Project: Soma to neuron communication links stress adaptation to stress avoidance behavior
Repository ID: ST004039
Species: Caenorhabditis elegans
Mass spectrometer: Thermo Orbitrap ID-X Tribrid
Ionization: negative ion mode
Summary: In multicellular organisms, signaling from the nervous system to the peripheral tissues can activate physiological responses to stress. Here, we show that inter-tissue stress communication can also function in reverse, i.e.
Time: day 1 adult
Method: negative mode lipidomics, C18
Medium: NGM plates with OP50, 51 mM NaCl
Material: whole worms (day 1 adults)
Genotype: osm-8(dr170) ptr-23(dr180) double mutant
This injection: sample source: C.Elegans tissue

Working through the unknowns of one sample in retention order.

spec = Spectrum(spectrum_id="F1", precursor_mz=313.1656, rt_sec=23, energy=30, mass=np.array([59.014, 91.022, 220.933]), relInt=np.array([100, 30, 24]), label=["C2H3O2-", "", ""])
Ion formula probably C16H25O6-. The spectrum may be mixed.

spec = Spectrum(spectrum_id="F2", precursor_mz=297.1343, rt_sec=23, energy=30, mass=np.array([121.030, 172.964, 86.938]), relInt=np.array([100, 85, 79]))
Ion formula probably C15H21O6-. The spectrum may be mixed.

spec = Spectrum(spectrum_id="F3", precursor_mz=317.1242, rt_sec=24, energy=30, mass=np.array([59.014, 99.045, 87.009, 235.975, 57.035, 113.061, 119.980]), relInt=np.array([100, 47, 39, 26, 23, 21, 14]), label=["C2H3O2-", "C5H7O2-", "C3H3O3-", "", "C3H5O-", "C6H9O2-", ""])
Ion formula probably C14H21O8-. This scan alone may not settle the call. The spectrum may be mixed.

spec = Spectrum(spectrum_id="F4", precursor_mz=401.2179, rt_sec=24, energy=30, mass=np.array([59.014, 393.746, 181.822, 219.102, 264.323]), relInt=np.array([100, 36, 33, 32, 30]), label=["C2H3O2-", "", "", "C13H15O3-", ""])
Ion formula probably C20H33O8-. The spectrum may be mixed.

spec = Spectrum(spectrum_id="F5", precursor_mz=315.1813, rt_sec=24, energy=30, mass=np.array([59.014, 315.183, 87.008, 106.009, 203.089]), relInt=np.array([100, 28, 17, 16, 15]), label=["C2H3O2-", "precursor", "C3H3O3-", "", ""])
The ion is C16H27O6-. This scan alone may not settle the call. The spectrum may be mixed.

spec = Spectrum(spectrum_id="F6", precursor_mz=343.1396, rt_sec=24, energy=30, mass=np.array([59.014, 167.917, 276.060, 87.009, 127.014]), relInt=np.array([100, 37, 37, 35, 31]), label=["C2H3O2-", "", "", "C3H3O3-", ""])
Ion formula probably C16H23O8-. The spectrum may be mixed.

spec = Spectrum(spectrum_id="F7", precursor_mz=445.2440, rt_sec=24, energy=30, mass=np.array([59.014, 87.009, 143.021, 273.181, 63.909]), relInt=np.array([100, 38, 36, 35, 33]), label=["C2H3O2-", "C3H3O3-", "C2H7O7-", "", ""])
Ion formula probably C22H37O9-. The spectrum may be mixed.

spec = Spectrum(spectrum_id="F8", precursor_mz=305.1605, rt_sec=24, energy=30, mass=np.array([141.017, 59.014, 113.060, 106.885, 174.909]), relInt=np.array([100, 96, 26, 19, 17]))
Ion formula probably C14H25O7-. This scan alone may not settle the call. Some main peaks are unassigned, so the spectrum may be mixed. The spectrum may be mixed.
